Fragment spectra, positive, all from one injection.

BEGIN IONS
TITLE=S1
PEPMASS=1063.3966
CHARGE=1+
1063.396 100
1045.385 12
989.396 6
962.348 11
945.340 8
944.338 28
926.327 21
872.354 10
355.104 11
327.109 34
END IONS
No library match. Formula: undetermined. Precursor loses H2O to 1045.385, C2H2O3 to 989.396. Elutes at 67 s.

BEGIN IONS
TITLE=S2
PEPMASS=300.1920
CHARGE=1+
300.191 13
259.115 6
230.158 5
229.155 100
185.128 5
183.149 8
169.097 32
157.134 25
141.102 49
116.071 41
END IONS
[M+H]+ of C14H25N3O4; a weak lead is Ala-Pro-Ile, CCC(C)C(NC(=O)C1CCCN1C(=O)C(C)N)C(=O)O or something close to it. Elutes at 79 s.
Fragment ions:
  300.191 C14H26N3O4+ precursor
  229.155 C11H21N2O3+ loss of C3H5NO
  185.128 C9H17N2O2+
  183.149 C10H19N2O+
  169.097 C8H13N2O2+
  157.134 C8H17N2O+
  141.102 C7H13N2O+
  116.071 C5H10NO2+
Ranked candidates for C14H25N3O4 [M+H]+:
  Ala-Pro-Ile, CCC(C)C(NC(=O)C1CCCN1C(=O)C(C)N)C(=O)O: 0.39
  Ala-Pro-Leu, CC(C)CC(NC(=O)C1CCCN1C(=O)C(C)N)C(=O)O: 0.18
  other: 0.43

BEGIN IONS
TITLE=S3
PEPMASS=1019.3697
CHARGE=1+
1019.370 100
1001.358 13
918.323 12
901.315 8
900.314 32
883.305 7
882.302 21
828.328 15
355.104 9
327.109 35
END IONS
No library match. Formula: undetermined. Precursor loses H2O to 1001.358. Elutes at 49 s.

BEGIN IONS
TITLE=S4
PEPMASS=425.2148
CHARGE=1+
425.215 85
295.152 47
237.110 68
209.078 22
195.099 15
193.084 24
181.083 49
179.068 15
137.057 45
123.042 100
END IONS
Likely formula C20H34O8 ([M+Na]+, ion C20H34NaO8+). Elutes at 635 s.
Fragment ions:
  425.215 C20H34NaO8+ precursor
  295.152 C14H24NaO5+
  237.110 C11H18NaO4+
  209.078 C9H14NaO4+
  195.099 C9H16NaO3+
  193.084 C9H14NaO3+
  181.083 C8H14NaO3+
  179.068 C8H12NaO3+
  137.057 C6H10NaO2+
  123.042 C5H8NaO2+

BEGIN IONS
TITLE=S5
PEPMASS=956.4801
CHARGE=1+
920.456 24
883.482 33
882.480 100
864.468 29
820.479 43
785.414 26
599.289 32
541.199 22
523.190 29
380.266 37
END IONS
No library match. Formula: undetermined. Precursor loses C2H2O3 to 882.480. Elutes at 109 s.

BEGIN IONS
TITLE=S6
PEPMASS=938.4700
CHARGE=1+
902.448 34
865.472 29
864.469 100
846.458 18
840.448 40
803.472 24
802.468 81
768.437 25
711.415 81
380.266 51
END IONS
Tentative composition C38H68N9O18+. This ion alone may not settle the call. Elutes at 113 s.
Fragment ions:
  902.448 C38H64N9O16+ loss of 2 H2O
  864.469 C36H66N9O15+ loss of C2H2O3

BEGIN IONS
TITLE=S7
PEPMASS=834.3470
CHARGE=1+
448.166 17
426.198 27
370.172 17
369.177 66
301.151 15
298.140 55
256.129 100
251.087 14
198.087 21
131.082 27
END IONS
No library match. Formula: undetermined. By mass alone: 131.082 C5H11N2O2+. Elutes at 99 s.

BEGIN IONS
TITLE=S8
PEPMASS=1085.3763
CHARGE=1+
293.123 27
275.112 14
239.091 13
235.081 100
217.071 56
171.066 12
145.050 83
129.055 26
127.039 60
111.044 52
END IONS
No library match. Formula: undetermined. By mass alone: 171.066 C8H11O4+, 129.055 C6H9O3+, 127.039 C6H7O3+, 111.044 C6H7O2+. Elutes at 137 s.

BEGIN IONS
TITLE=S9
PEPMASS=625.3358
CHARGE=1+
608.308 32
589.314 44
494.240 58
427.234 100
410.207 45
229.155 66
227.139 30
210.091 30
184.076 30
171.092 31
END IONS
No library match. Tentative formulas, best first: C32H45N6O7+, score 0.24. Precursor loses NH3 to 608.308, 2 H2O to 589.314. By mass alone: 171.092 C11H11N2+. Elutes at 145 s.

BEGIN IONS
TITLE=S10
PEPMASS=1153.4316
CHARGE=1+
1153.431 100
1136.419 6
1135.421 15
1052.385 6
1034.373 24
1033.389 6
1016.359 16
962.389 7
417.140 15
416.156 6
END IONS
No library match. Formula: undetermined. Precursor loses H2O to 1135.421. Elutes at 58 s.

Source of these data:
Species: Pseudomonas sp. GM50
Mass spectrometer: Q Exactive
Method: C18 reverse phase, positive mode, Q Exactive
Medium: R2A
Extract: methanol-water (1:1)
Strain: Pseudomonas sp. GM50
Material: culture supernatant
Title: Populus trees 153 microbial isolates
